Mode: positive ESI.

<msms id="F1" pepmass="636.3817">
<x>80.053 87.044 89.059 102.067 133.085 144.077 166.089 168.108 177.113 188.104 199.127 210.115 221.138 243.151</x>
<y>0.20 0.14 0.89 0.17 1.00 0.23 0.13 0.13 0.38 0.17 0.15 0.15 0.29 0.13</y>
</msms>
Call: Best ion formula, uncertain: C27H58NO15+. This spectrum alone may not be enough to confirm it. (p = 0.56). Retention time: 4.0 min.
Possible structures for C27H54O15 [M+NH4]+ (probability): O=C(O)CCOCCOCCOCCOCCOCCOCCOCCOCCOCCOCCOCCOCCO: 7% | COC(=O)COCCOCCOCCOCCOCCOCCOCCOCCOCCOCCOCCOCCO: 7% | other: 86%
Fragment ions: 87.044 C4H7O2+ | 89.059 C4H9O2+ | 133.085 C6H13O3+ | 221.138 C10H21O5+

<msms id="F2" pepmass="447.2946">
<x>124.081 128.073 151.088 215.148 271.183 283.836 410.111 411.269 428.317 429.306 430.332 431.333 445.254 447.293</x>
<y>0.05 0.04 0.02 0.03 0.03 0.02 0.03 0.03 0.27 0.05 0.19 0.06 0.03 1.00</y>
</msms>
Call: Unknown. Retention time: 4.0 min.

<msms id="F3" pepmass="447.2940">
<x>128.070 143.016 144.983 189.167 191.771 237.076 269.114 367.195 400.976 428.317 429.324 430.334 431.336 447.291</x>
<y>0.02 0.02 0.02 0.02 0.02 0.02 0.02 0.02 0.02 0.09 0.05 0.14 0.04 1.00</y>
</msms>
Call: Best ion formula, uncertain: C21H44NaO8+. Another ion of the same compound would help confirm this. Retention time: 4.1 min.

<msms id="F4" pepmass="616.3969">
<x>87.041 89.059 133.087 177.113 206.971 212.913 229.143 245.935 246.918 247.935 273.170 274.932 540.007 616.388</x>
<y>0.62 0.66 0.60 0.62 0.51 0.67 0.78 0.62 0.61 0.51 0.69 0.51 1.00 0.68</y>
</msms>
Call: Small ions: 133.087 C6H13O3+, 89.059 C4H9O2+. Retention time: 4.1 min.

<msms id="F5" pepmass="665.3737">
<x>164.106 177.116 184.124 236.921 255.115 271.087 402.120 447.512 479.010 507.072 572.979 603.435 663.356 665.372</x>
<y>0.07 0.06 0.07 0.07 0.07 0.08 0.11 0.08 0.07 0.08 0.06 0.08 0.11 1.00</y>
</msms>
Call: Best ion formula, uncertain: C30H58NaO14+. Another ion of the same compound would help confirm this. Retention time: 4.2 min.

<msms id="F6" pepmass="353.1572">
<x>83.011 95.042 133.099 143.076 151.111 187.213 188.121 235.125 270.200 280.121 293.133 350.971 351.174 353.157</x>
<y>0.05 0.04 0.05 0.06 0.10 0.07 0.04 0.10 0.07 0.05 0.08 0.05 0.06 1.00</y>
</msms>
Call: Best ion formula, uncertain: C16H26NaO7+. Retention time: 4.2 min.

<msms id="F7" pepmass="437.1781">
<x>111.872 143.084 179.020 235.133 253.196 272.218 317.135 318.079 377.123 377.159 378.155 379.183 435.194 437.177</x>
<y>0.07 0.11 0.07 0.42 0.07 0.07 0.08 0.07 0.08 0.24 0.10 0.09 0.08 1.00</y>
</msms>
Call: The ion is C20H30NaO9+. Retention time: 4.2 min.

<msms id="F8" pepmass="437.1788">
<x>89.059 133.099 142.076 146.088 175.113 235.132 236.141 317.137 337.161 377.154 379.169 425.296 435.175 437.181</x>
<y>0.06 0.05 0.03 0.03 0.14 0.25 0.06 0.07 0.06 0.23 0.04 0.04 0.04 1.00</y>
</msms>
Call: Small ions: 89.059 C4H9O2+. Retention time: 4.2 min.

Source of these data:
Organism: Homo sapiens
Mass spectrometer: maXis impact HD
Study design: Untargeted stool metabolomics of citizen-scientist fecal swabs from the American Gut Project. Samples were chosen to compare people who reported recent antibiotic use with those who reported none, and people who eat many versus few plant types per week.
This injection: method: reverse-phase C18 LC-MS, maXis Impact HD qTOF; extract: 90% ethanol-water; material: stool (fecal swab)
Dataset: American Gut Phase 1 - Metabolomics
Accession: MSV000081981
